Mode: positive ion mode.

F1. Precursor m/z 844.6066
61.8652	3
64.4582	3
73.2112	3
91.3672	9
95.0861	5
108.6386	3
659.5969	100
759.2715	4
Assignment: Ion formula probably C46H87NO10P+. (p = 0.88).
Peaks: 659.5969 = C43H79O4+; 95.0861 = C7H11+

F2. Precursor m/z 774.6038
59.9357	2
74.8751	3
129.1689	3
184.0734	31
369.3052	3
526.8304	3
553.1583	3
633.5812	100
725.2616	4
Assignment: Ion formula probably C43H85NO8P+. (p = 0.81).
Peaks: 633.5812 = C41H77O4+; 184.0734 = C5H15NO4P+

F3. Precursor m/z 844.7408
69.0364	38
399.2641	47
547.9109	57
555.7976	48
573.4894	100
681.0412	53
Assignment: Ion formula probably C53H98NO6+.

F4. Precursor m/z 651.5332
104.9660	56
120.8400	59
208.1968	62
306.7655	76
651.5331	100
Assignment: Reads as inorganic or metal-containing ion. (p = 0.65).

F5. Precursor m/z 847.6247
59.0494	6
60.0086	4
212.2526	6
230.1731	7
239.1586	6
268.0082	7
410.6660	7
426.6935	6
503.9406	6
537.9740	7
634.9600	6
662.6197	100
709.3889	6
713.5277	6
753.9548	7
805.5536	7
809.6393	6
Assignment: Likely the lipid PS 40:1 (C46H88NO10P, [M+H]+). What was isolated is the M+1 isotope of that ion. (p = 0.89).

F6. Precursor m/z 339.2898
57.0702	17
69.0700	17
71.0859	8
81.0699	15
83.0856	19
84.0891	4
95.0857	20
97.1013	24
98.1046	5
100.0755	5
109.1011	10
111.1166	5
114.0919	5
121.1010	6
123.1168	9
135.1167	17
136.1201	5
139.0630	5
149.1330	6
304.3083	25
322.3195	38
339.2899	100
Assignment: Ion formula C21H39O3+; adduct and structure open. Class: Glycerolipids. (p = 1.00).
Peaks: 339.2899 = C21H39O3+ precursor; 149.1330 = C11H17+; 135.1167 = C10H15+; 123.1168 = C9H15+; 121.1010 = C9H13+; 111.1166 = C8H15+; 109.1011 = C8H13+; 97.1013 = C7H13+; 95.0857 = C7H11+; 83.0856 = C6H11+; 81.0699 = C6H9+; 71.0859 = C5H11+; 69.0700 = C5H9+; 57.0702 = C4H9+

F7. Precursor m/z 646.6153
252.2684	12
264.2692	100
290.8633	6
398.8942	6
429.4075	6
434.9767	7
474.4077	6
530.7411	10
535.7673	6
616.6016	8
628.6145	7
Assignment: Likely the lipid Cer 42:3;O2 (C42H79NO3, [M+H]+). (p = 0.88).
Peaks: 616.6016 = C41H78NO2+ loss of CH2O; 429.4075 = C30H53O+; 264.2692 = C18H34N+; 252.2684 = C17H34N+

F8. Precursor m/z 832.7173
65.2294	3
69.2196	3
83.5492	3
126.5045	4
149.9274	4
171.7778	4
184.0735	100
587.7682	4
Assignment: Ion formula probably C48H99NO7P+. (p = 0.77).
Peaks: 184.0735 = C5H15NO4P+

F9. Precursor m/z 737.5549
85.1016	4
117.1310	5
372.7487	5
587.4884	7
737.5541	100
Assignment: Ion formula probably C47H77O4S+. (p = 0.72).
Peaks: 737.5541 = C47H77O4S+ precursor; 587.4884 = C38H67O2S+; 85.1016 = C6H13+

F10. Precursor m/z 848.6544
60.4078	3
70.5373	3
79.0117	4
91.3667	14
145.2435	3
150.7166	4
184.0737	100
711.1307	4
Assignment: Likely the lipid PC O-42:6 (C50H90NO7P, [M+H]+). (p = 0.82).
Peaks: 184.0737 = C5H15NO4P+

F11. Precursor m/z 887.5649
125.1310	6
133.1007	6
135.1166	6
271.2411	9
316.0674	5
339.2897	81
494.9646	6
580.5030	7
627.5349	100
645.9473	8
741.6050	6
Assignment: Likely formula C47H83O13P ([M+H]+, ion C47H84O13P+). (p = 0.81).
Peaks: 627.5349 = C41H71O4+; 339.2897 = C21H39O3+; 271.2411 = C20H31+; 135.1166 = C10H15+; 133.1007 = C10H13+

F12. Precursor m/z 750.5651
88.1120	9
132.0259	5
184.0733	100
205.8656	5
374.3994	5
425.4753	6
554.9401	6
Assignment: Tentatively the lipid PS O-34:0 (C40H80NO9P, [M+H]+). (p = 0.59).
Peaks: 184.0733 = C5H15NO4P+; 88.1120 = C5H14N+

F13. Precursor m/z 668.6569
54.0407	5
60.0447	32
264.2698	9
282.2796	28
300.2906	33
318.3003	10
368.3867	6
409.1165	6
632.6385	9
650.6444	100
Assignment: Tentatively the lipid Cer 42:0;O3 (C42H85NO4, [M+H]+). (p = 0.69).
Peaks: 650.6444 = C42H84NO3+ loss of H2O; 318.3003 = C18H40NO3+; 300.2906 = C18H38NO2+; 282.2796 = C18H36NO+; 264.2698 = C18H34N+; 60.0447 = C2H6NO+

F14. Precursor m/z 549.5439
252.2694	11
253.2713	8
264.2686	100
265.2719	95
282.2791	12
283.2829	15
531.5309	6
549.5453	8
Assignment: Tentatively the lipid Cer 36:1;O2 (C36H71NO3, [M+H-H2O]+). What was isolated is the M+1 isotope of that ion. (p = 0.69).

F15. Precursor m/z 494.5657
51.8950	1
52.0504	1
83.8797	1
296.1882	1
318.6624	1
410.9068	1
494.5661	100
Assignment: Reads as inorganic or metal-containing ion. (p = 0.65).

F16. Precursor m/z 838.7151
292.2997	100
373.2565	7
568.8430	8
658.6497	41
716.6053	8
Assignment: Likely the lipid HexCer 44:2;O2 (C50H95NO8, [M+H]+). (p = 0.82).
Peaks: 716.6053 = C41H82NO8+; 658.6497 = C44H84NO2+; 292.2997 = C20H38N+

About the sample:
Organism: Homo sapiens
Acquired on: Thermo Q Exactive Orbitrap
Preparation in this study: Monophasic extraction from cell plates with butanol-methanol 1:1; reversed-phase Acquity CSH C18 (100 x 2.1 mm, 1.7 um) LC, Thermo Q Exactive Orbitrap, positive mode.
Sample metadata: strain: 22Rv1; genotype: wild type control; extract: butanol-methanol 1:1; material: prostate cancer cells; condition: 22rv1_CTL
Title: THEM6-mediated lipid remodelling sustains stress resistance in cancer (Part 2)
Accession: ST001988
